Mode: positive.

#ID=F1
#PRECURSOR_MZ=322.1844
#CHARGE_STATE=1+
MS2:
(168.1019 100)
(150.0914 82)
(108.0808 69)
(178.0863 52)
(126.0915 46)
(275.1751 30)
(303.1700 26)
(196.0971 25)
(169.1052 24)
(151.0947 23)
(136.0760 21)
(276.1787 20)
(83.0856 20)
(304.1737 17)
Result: Neutral losses: H2O to 304.1737, CH2O2 to 276.1787. Fragments with one fitting formula: 150.0914 C9H12NO+, 136.0760 C8H10NO+, 126.0915 C7H12NO+, 108.0808 C7H10N+, 83.0856 C6H11+. No formula scored well. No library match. Retention 198 s.

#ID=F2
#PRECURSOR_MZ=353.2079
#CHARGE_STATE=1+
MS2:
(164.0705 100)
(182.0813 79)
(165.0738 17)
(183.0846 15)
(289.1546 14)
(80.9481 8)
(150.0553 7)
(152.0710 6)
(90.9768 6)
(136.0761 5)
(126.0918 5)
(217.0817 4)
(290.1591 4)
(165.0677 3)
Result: Ion formula probably C18H29N2O5+. Retention 198 s.
Assigned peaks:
m/z 126.0918 C7H12NO+
m/z 136.0761 C8H10NO+
m/z 150.0553 C8H8NO2+
m/z 152.0710 C8H10NO2+
m/z 164.0705 C9H10NO2+
m/z 182.0813 C9H12NO3+
m/z 217.0817 C8H13N2O5+
m/z 289.1546 C16H21N2O3+ loss of C2H8O2

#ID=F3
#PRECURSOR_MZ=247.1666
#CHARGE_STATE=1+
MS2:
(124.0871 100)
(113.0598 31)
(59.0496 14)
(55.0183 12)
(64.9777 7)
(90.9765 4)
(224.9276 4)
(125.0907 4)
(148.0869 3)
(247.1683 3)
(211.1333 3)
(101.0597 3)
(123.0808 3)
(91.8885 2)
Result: Ion formula probably C12H19N6+. This scan alone may not settle the call. Retention 201 s.
Assigned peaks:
m/z 124.0871 C6H10N3+
m/z 247.1683 C12H19N6+ precursor

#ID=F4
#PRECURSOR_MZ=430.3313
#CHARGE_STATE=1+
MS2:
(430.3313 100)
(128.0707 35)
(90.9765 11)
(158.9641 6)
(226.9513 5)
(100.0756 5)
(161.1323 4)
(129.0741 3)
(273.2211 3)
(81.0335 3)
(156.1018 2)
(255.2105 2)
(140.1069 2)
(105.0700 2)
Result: Likely formula C27H43NO3 ([M+H]+, ion C27H44NO3+). This scan alone may not settle the call. Retention 204 s.
Chance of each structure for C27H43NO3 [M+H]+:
CC1CNC2C(C)C3CCC4C5CCC6CC(O)CCC6(C)C5CC4(C)C3OC23OC13: 0.07
CC1CN=C(C(=O)C(C)C2C(O)CC3C4CCC5CC(O)CCC5(C)C4CCC32C)C1 (in silico): 0.05
CC1CNC2(OC3CC4C5CCC6CC(O)CCC6(C)C5CCC4(C)C3C2C)C(=O)C1 (in silico): 0.03
not listed: 0.85
Assigned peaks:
m/z 81.0335 C5H5O+
m/z 100.0756 C5H10NO+
m/z 105.0700 C8H9+
m/z 128.0707 C6H10NO2+
m/z 140.1069 C8H14NO+
m/z 156.1018 C8H14NO2+
m/z 161.1323 C12H17+
m/z 255.2105 C19H27+
m/z 273.2211 C19H29O+
m/z 430.3313 C27H44NO3+ precursor

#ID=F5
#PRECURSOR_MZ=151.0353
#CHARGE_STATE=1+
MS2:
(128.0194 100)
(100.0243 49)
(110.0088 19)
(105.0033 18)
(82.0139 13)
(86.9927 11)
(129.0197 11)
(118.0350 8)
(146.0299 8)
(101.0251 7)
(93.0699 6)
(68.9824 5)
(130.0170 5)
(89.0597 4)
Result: Probably not a sample metabolite as such: magnesium adduct ion, MgC5H7N2O2+. Retention 205 s.

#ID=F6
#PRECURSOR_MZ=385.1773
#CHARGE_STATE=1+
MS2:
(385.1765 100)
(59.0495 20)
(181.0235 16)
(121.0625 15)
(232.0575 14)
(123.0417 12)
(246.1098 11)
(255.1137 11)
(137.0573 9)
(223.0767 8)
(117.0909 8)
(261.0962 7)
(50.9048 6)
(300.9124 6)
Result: Ion formula probably C21H26N3O2S+. The selected precursor is its M+1 isotope peak. Retention 205 s.

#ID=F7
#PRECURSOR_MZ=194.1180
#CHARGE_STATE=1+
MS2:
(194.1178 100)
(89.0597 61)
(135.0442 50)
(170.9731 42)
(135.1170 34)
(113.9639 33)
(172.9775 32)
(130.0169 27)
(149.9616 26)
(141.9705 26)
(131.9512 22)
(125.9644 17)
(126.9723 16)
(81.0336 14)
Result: Ion formula probably C11H16NO2+. This scan alone may not settle the call. Retention 206 s.

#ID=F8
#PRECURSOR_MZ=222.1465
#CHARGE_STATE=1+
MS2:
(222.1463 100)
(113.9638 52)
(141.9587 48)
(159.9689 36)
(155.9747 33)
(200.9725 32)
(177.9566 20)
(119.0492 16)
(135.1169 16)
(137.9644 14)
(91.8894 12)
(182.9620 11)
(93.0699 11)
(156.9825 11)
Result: Composition C11H21NNaO2+; not identified further. Another ion of the same compound would help confirm this. Some main peaks are unassigned, so the spectrum may be mixed. Retention 206 s.

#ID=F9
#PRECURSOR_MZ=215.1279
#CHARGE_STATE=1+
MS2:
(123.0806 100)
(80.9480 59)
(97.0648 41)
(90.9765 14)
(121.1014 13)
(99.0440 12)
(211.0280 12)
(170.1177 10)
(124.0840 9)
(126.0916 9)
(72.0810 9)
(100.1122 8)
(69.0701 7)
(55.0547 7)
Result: Likely formula C11H18O4 ([M+H]+, ion C11H19O4+). Retention 207 s.
Chance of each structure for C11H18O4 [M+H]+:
COC1OC2(C)CC3CCCCC31OO2: 0.13
not listed: 0.87
Assigned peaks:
m/z 55.0547 C4H7+
m/z 69.0701 C5H9+
m/z 97.0648 C6H9O+
m/z 99.0440 C5H7O2+
m/z 121.1014 C9H13+ loss of C2H6O4
m/z 123.0806 C8H11O+ loss of C3H8O3

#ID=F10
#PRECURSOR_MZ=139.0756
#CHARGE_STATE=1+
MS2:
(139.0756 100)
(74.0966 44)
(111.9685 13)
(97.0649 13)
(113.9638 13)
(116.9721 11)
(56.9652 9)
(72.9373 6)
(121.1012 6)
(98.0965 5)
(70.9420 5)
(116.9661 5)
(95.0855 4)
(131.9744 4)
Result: Ion formula probably C8H11O2+. This spectrum alone may not be enough to confirm it. Retention 210 s.

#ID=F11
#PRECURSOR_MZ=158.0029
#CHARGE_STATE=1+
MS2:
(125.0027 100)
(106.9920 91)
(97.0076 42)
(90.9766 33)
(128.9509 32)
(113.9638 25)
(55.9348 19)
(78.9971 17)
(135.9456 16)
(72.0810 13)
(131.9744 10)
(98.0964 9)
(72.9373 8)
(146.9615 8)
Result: No formula scored well. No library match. Retention 210 s.

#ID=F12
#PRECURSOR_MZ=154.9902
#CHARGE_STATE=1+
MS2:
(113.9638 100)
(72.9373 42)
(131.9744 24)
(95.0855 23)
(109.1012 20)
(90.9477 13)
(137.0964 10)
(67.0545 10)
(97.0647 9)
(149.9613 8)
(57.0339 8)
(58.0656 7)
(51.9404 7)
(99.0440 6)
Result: Probably not a sample metabolite as such: iron adduct ion, FeC4H7N2O+. Retention 211 s.

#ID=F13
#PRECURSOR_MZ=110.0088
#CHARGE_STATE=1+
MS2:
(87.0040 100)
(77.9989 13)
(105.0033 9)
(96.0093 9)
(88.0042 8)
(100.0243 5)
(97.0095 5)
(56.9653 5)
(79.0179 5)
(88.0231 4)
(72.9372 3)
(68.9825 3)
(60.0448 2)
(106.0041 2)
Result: Probably not a sample metabolite as such: magnesium adduct ion, MgC3H4NO2+. Retention 211 s.

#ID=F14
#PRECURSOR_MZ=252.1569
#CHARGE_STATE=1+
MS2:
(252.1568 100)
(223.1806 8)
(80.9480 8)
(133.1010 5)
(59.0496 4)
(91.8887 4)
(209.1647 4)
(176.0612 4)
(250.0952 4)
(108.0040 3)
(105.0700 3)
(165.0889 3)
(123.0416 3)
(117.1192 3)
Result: Composition C12H23NNaO3+; not identified further. Another ion of the same compound would help confirm this. Retention 213 s.

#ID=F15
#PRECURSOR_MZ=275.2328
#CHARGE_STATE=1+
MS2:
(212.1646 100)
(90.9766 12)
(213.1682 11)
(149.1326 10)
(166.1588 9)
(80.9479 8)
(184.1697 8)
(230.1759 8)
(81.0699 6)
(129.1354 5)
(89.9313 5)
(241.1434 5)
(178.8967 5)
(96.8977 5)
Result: Ion formula probably C14H31N2O3+. This scan alone may not settle the call. Retention 213 s.
Assigned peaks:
m/z 81.0699 C6H9+
m/z 149.1326 C11H17+
m/z 166.1588 C11H20N+
m/z 184.1697 C11H22NO+ loss of C3H9NO2
m/z 212.1646 C12H22NO2+ loss of C2H9NO
m/z 230.1759 C12H24NO3+ loss of C2H7N

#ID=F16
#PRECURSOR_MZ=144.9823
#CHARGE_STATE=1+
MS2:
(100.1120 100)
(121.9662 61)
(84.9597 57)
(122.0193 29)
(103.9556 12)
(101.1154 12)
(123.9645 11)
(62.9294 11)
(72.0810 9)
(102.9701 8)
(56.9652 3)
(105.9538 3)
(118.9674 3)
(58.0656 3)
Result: Reads as inorganic or metal-containing ion. Retention 214 s.

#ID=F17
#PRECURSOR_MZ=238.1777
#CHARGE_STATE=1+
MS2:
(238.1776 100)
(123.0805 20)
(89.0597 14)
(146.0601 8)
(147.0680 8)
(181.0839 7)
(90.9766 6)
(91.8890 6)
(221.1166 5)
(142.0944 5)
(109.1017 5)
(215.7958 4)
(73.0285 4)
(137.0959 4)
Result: Composition C12H25NNaO2+; not identified further. Another ion of the same compound would help confirm this. Retention 215 s.

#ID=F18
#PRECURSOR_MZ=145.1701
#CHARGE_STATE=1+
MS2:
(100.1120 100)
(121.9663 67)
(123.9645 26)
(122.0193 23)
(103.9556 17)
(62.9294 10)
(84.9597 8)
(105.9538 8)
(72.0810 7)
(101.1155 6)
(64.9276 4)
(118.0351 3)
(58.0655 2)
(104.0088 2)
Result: Likely formula C8H20N2 ([M+H]+, ion C8H21N2+). Some main peaks are unassigned, so the spectrum may be mixed. Retention 217 s.

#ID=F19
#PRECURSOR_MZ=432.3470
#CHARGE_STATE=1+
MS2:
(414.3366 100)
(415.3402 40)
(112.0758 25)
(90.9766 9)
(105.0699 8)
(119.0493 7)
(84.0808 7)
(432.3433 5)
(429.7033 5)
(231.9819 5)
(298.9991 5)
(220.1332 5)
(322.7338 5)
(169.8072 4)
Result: Tentatively CC1CNC2C(C)C3C(CC4C5CCC6CC(O)CCC6(C)C5CCC43C)OC2(O)C1 or a related isomer (C27H45NO3, [M+H]+). Class: Steroids and steroid derivatives. Retention 218 s.
Chance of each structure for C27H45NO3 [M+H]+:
CC1CNC2C(C)C3C(CC4C5CCC6CC(O)CCC6(C)C5CCC43C)OC2(O)C1: 0.35
CC1CNC2(CC1O)OC1CC3C4CCC5CC(O)CCC5(C)C4CCC3(C)C1C2C: 0.06
Peimine, CC1CCC2N(C1)CC1C3CC4C(CC(O)C5CC(O)CCC54C)C3CCC1C2(C)O: 0.03
not listed: 0.56
Assigned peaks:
m/z 84.0808 C5H10N+
m/z 105.0699 C8H9+
m/z 112.0758 C6H10NO+
m/z 119.0493 C8H7O+
m/z 220.1332 C13H18NO2+
m/z 414.3366 C27H44NO2+ loss of H2O
m/z 432.3433 C27H46NO3+ precursor

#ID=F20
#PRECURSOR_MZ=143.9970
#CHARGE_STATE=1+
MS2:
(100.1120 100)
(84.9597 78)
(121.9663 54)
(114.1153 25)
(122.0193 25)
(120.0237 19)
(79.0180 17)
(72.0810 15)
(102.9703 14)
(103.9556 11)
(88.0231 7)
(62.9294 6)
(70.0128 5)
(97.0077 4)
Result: Fragments with one fitting formula: 79.0180 C5H3O+. No formula scored well. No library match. Retention 218 s.

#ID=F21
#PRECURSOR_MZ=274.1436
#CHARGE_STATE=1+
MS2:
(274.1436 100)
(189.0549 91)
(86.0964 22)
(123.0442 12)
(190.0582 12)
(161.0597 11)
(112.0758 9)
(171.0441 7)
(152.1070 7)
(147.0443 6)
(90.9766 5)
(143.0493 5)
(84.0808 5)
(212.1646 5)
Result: Tentatively O=C(C=CC=Cc1ccc(O)c(O)c1)N1CCCCC1 (C16H19NO3, [M+H]+). Retention 218 s.
Chance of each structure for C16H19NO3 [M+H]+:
O=C(C=CC=Cc1ccc(O)c(O)c1)N1CCCCC1: 0.65
not listed: 0.35
Assigned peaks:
m/z 84.0808 C5H10N+
m/z 86.0964 C5H12N+
m/z 112.0758 C6H10NO+
m/z 123.0442 C7H7O2+
m/z 143.0493 C10H7O+
m/z 147.0443 C9H7O2+
m/z 152.1070 C9H14NO+
m/z 161.0597 C10H9O2+
m/z 171.0441 C11H7O2+
m/z 189.0549 C11H9O3+ loss of C5H11N
m/z 274.1436 C16H20NO3+ precursor

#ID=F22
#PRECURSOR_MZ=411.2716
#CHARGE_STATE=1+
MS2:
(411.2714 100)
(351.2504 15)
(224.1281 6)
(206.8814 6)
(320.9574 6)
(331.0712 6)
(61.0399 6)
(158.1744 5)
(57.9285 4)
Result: Ion formula probably C21H40NaO6+. Another ion of the same compound would help confirm this. Retention 219 s.

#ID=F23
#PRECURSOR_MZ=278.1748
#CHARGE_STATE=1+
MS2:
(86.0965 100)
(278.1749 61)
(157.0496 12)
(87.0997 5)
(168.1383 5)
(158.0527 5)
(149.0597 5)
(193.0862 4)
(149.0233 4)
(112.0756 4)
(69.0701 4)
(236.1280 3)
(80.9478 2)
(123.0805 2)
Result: Likely O=C(CCCCc1ccc(O)c(O)c1)N1CCCCC1 (C16H23NO3, [M+H]+). Retention 220 s.
Chance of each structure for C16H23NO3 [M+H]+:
O=C(CCCCc1ccc(O)c(O)c1)N1CCCCC1: 0.78
not listed: 0.22
Assigned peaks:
m/z 86.0965 C5H12N+ (piece *N1CCCCC1)
m/z 149.0597 C9H9O2+
m/z 168.1383 C10H18NO+ (piece *CCCCC(=O)N1CCCCC1)
m/z 278.1749 C16H24NO3+ precursor

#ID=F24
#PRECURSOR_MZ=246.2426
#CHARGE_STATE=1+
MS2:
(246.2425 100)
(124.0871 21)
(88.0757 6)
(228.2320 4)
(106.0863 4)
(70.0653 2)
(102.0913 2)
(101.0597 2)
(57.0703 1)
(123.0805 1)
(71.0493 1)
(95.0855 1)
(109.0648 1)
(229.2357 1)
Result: Composition C14H32NO2+; not identified further. Retention 222 s.

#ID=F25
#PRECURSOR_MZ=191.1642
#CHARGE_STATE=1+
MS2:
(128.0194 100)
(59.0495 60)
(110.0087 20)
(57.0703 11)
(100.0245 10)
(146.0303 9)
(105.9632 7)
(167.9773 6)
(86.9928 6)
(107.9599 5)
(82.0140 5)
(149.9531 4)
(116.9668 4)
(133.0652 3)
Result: Likely formula C10H22O3 ([M+H]+, ion C10H23O3+). Some main peaks are unassigned, so the spectrum may be mixed. Retention 223 s.

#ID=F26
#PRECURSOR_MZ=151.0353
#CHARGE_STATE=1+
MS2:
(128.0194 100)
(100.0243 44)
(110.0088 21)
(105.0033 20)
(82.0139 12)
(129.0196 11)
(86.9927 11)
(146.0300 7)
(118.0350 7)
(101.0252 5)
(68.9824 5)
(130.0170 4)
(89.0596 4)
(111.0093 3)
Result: Probably not a sample metabolite as such: magnesium adduct ion, MgC5H7N2O2+. Retention 226 s.

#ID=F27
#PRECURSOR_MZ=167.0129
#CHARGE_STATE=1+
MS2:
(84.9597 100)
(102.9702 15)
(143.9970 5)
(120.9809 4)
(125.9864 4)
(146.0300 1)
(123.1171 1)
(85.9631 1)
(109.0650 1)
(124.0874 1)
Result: Reads as inorganic or metal-containing ion. Retention 226 s.

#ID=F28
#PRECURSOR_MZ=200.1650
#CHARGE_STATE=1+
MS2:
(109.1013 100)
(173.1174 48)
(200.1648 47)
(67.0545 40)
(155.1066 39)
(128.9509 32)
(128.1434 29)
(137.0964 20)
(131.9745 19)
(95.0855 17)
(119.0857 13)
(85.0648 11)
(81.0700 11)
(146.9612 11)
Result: Ion formula probably C11H22NO2+. This spectrum alone may not be enough to confirm it. Retention 227 s.
Assigned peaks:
m/z 67.0545 C5H7+
m/z 81.0700 C6H9+
m/z 85.0648 C5H9O+
m/z 95.0855 C7H11+
m/z 109.1013 C8H13+ loss of C3H9NO2
m/z 119.0857 C9H11+ loss of C2H11NO2
m/z 137.0964 C9H13O+ loss of C2H9NO
m/z 155.1066 C9H15O2+ loss of C2H7N
m/z 200.1648 C11H22NO2+ precursor

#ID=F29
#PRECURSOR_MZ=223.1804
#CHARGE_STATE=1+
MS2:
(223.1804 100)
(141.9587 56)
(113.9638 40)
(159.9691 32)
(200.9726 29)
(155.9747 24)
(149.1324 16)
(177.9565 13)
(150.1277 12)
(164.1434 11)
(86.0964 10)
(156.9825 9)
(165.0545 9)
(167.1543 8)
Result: Ion formula probably C13H23N2O+. This scan alone may not settle the call. Some main peaks are unassigned, so the spectrum may be mixed. Retention 228 s.

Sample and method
Organism: Homo sapiens
Mass spectrometer: Q Exactive
Material: stool
Method: positive mode, Q Exactive
Clinical group: schizophrenia
Data set: Schizophrenia and aging study
